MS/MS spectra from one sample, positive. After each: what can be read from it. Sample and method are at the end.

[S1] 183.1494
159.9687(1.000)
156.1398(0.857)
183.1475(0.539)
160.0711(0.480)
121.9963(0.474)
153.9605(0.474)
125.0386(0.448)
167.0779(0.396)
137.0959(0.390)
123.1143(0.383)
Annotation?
Ion formula C10H19N2O+; adduct and structure open. A better scan would help confirm this. Some main peaks are unassigned, so the spectrum may be mixed. RT = 3.9 min

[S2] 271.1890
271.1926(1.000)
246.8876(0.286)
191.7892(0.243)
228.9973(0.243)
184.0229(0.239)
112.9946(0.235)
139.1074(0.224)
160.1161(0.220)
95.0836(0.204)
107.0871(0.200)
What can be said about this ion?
Ion formula probably C15H27O4+. A better scan would help confirm this. Some main peaks are unassigned, so the spectrum may be mixed. RT = 3.7 min

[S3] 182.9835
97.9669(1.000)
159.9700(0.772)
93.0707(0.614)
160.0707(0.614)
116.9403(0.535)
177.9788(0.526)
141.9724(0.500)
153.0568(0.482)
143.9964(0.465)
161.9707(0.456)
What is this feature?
Likely inorganic or metal-containing ion. A better scan would help confirm this. RT = 2.4 min

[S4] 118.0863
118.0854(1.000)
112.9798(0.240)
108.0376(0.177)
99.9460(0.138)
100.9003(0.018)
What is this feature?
Ion formula probably C5H12NO2+. RT = 3.6 min

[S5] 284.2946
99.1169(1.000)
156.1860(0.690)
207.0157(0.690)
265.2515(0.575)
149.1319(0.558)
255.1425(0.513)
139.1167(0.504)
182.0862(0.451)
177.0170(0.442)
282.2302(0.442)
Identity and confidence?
Ion formula C18H38NO+; adduct and structure open. Some main peaks are unassigned, so the spectrum may be mixed. RT = 2.6 min

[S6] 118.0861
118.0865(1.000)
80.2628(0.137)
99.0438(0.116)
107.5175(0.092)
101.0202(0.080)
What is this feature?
Ion formula probably C5H12NO2+. A better scan would help confirm this. RT = 3.5 min

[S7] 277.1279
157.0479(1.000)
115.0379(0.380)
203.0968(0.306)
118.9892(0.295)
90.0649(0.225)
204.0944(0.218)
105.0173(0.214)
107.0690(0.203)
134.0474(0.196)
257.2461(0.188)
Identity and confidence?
Ion formula probably C12H21O7+. Some main peaks are unassigned, so the spectrum may be mixed. RT = 2.1 min

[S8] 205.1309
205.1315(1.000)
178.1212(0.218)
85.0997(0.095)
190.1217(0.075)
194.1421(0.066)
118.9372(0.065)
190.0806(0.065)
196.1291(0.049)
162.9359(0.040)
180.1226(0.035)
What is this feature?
Ion formula probably C10H18N2NaO+. A better scan would help confirm this. RT = 3.4 min

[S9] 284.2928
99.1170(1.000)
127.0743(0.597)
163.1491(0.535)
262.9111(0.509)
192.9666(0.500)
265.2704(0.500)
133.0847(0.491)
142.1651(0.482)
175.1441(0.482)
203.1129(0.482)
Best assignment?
Ion formula probably C18H38NO+. A better scan would help confirm this. Some main peaks are unassigned, so the spectrum may be mixed. RT = 3.3 min

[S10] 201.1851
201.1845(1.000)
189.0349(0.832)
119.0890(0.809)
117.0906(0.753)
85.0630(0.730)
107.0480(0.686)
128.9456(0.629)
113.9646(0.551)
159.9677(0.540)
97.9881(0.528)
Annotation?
Ion formula probably C12H25O2+. Some main peaks are unassigned, so the spectrum may be mixed. RT = 3.1 min

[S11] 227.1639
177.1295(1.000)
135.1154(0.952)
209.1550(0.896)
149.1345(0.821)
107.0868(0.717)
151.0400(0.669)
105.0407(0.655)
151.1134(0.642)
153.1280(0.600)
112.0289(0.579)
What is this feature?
Ion formula probably C13H23O3+. Some main peaks are unassigned, so the spectrum may be mixed. RT = 3.7 min

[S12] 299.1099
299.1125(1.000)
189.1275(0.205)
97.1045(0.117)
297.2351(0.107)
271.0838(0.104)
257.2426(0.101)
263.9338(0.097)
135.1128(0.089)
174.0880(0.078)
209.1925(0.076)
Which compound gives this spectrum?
Ion formula C12H20NaO7+; adduct and structure open. A better scan would help confirm this. RT = 3.8 min

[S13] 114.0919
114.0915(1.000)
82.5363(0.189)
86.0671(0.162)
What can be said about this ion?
Ion formula probably C6H12NO+. A better scan would help confirm this. RT = 4.2 min

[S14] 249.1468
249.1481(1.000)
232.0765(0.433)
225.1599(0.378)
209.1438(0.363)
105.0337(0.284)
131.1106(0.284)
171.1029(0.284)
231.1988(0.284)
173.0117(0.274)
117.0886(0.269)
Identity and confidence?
Ion formula C13H22NaO3+; adduct and structure open. This ion alone may not settle the call. Some main peaks are unassigned, so the spectrum may be mixed. RT = 2.0 min

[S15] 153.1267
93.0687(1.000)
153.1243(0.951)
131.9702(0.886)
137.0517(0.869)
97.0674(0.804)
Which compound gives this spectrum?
Ion formula probably C10H17O+. RT = 3.5 min

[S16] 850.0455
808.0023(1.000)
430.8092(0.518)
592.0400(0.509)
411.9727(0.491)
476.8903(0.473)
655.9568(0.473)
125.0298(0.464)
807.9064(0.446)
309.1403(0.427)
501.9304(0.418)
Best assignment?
Neutral losses: C3H6 to 808.0023. No formula scored well. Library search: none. RT = 3.6 min

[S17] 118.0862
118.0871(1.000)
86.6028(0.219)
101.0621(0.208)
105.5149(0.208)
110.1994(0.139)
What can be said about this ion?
Ion formula probably C5H12NO2+. A better scan would help confirm this. RT = 3.0 min

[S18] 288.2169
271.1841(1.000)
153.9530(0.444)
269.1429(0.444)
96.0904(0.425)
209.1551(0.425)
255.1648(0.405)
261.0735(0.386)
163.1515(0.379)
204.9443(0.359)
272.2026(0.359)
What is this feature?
Ion formula probably C15H30NO4+. Some main peaks are unassigned, so the spectrum may be mixed. RT = 3.6 min

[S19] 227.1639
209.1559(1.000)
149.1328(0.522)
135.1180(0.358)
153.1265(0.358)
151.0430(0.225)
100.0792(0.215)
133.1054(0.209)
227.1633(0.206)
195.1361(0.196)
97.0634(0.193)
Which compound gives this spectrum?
Ion formula probably C13H23O3+. RT = 3.2 min

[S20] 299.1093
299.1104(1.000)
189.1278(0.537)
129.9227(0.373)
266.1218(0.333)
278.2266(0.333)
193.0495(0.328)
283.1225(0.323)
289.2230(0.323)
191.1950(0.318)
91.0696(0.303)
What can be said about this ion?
Ion formula probably C12H20NaO7+. This ion alone may not settle the call. Some main peaks are unassigned, so the spectrum may be mixed. RT = 2.1 min

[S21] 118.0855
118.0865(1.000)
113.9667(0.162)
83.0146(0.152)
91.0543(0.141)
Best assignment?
Ion formula probably C5H12NO2+. A better scan would help confirm this. RT = 4.2 min

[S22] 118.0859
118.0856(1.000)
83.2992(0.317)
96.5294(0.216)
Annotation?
Ion formula probably C5H12NO2+. A better scan would help confirm this. RT = 3.3 min

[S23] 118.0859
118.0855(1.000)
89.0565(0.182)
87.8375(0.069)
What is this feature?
Ion formula C5H12NO2+; adduct and structure open. A better scan would help confirm this. RT = 3.6 min

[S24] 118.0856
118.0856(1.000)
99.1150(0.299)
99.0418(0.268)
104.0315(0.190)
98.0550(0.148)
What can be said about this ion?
Ion formula probably C5H12NO2+. A better scan would help confirm this. RT = 2.8 min

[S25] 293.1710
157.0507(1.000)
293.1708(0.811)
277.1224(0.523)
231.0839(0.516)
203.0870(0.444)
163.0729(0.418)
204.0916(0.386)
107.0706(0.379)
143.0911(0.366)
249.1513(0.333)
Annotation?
Ion formula probably C15H26NaO4+. This ion alone may not settle the call. Some main peaks are unassigned, so the spectrum may be mixed. RT = 2.1 min

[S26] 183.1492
156.1378(1.000) = C9H18NO+ (loss of HCN)
183.1495(0.598) = C10H19N2O+ precursor
157.1407(0.164)
159.9664(0.040)
141.9560(0.033)
154.9932(0.024)
160.0758(0.024)
164.0797(0.024)
85.0659(0.021)
170.0460(0.021)
Best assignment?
Likely formula C10H18N2O ([M+H]+, ion C10H19N2O+). A better scan would help confirm this. RT = 3.4 min

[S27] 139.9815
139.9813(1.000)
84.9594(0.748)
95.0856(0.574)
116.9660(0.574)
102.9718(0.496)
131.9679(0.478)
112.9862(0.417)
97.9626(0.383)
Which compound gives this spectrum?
Likely inorganic or metal-containing ion. A better scan would help confirm this. RT = 3.0 min

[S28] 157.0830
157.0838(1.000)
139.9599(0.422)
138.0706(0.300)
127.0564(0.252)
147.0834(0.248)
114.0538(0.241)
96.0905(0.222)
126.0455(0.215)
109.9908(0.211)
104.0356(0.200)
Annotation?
Ion formula probably C6H14NaO3+. This ion alone may not settle the call. Some main peaks are unassigned, so the spectrum may be mixed. RT = 2.2 min

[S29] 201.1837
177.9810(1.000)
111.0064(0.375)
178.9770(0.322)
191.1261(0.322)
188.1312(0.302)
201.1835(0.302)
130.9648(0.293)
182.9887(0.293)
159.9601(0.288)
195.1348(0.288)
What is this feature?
Ion formula probably C12H25O2+. A better scan would help confirm this. Some main peaks are unassigned, so the spectrum may be mixed. RT = 3.9 min

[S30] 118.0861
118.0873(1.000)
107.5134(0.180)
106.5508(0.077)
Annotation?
Ion formula probably C5H12NO2+. A better scan would help confirm this. RT = 2.5 min

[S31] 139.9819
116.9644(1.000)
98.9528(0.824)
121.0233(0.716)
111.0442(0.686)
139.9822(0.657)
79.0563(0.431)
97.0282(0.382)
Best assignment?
Likely inorganic or metal-containing ion. A better scan would help confirm this. RT = 1.9 min

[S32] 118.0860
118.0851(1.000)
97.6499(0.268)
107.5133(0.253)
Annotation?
Ion formula probably C5H12NO2+. A better scan would help confirm this. RT = 3.9 min

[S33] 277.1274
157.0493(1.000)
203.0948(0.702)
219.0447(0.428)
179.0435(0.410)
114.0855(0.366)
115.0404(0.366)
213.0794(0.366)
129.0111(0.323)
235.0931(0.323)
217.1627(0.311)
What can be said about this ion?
[M+H]+ of C12H20O7, probably Triethyl citrate, CCOC(=O)CC(O)(CC(=O)OCC)C(=O)OCC. Some main peaks are unassigned, so the spectrum may be mixed. RT = 3.9 min

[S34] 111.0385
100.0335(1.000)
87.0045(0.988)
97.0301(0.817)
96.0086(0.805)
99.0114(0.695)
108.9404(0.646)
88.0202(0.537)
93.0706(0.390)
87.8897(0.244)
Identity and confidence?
No formula scored well. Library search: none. RT = 4.1 min

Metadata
Organism listed for the study: Homo sapiens
Instrument: maXis
Preparation in this study: Products extracted in 50:50 ethanol/water, dried, resuspended with internal standards (fluconazole, amitriptyline); UPLC C18 column, maXis Q-TOF, positive ESI, data-dependent MS/MS, m/z 80-2000.
Material: personal beauty product
Method: UPLC-Q-TOF maXis positive mode
Dataset: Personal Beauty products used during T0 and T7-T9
